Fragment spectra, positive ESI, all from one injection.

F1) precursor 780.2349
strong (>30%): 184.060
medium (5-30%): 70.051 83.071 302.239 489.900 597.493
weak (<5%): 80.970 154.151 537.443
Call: Tentative composition C35H42NO19+. (p = 0.54). Eluted at 1111 s.

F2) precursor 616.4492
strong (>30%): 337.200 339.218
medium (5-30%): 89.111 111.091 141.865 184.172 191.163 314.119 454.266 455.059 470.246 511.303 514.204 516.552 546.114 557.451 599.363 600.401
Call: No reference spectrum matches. No formula scored well. Eluted at 1112 s.

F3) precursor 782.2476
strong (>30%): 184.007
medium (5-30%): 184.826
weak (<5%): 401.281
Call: Tentative composition C33H45NNaO19+. Another ion of the same compound would help confirm this. Eluted at 1118 s.

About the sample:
Source: Homo sapiens
Mass spectrometer: Orbitrap Eclipse
Preparation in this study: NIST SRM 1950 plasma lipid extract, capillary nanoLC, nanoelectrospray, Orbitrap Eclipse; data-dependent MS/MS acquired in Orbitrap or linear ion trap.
Sample metadata: material: plasma (NIST SRM 1950 reference material); method: MS/MS in quadrupole linear ion trap
Project: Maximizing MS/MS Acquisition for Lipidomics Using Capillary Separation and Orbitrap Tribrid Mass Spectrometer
Keywords: lipidomics, nanoLC, tribrid instrument
Repository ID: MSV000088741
